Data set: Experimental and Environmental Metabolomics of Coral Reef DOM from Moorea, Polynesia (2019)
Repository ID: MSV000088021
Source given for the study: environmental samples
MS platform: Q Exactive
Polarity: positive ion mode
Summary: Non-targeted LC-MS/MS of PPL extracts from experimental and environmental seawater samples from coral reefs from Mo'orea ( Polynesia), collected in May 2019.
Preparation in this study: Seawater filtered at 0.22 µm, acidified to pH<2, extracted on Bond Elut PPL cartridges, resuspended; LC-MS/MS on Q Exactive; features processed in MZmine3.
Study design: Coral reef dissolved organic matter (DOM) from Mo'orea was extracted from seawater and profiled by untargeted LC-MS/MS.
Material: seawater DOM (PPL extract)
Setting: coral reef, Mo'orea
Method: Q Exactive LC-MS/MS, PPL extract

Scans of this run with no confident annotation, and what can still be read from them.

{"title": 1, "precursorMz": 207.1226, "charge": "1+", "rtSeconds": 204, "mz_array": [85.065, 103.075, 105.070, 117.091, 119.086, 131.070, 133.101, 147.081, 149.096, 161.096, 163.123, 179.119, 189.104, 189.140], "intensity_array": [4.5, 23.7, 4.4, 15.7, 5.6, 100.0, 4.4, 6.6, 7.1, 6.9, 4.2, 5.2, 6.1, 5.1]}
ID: Ion formula probably C9H19O5+.
Structure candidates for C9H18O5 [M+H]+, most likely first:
- 2-(2-hydroxypropoxy)propyl 2-hydroxypropanoate, CC(O)COC(C)COC(=O)C(C)O, p=13%
- CC(O)COCC(C)OC(=O)C(C)O (in silico), p=5%
- something else, p=82%
Peak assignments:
- 85.065: C5H9O+
- 103.075: C5H11O2+
- 105.070: C8H9+
- 117.091: C6H13O2+ (C3H6O3 lost)
- 131.070: C6H11O3+ (C3H8O2 lost)

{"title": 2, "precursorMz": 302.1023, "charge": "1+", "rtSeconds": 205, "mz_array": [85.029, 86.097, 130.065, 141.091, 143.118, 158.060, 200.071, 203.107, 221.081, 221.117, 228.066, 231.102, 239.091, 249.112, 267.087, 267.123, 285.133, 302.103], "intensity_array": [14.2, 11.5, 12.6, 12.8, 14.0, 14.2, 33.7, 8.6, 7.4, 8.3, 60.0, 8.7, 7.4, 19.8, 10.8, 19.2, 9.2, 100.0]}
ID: Ion formula probably C16H16NO5+.
Peak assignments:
- 85.029: C4H5O2+
- 130.065: C9H8N+
- 158.060: C10H8NO+
- 200.071: C12H10NO2+
- 203.107: C13H15O2+ (C3HNO3 lost)
- 221.081: C12H13O4+ (C4H3NO lost)
- 228.066: C13H10NO3+ (C3H6O2 lost)
- 231.102: C14H15O3+ (C2HNO2 lost)
- 302.103: C16H16NO5+ precursor

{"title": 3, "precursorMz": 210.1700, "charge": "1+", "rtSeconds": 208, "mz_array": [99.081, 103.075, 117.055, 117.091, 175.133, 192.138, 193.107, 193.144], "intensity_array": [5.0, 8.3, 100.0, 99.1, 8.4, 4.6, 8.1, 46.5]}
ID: C9H24NO4+; most likely C9H20O4 as [M+NH4]+. No structure assigned.
Peak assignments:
- 99.081: C6H11O+
- 103.075: C5H11O2+
- 117.091: C6H13O2+ (C3H11NO2 lost)
- 175.133: C9H19O3+ (H2O + NH3 lost)
- 193.144: C9H21O4+ (NH3 lost)
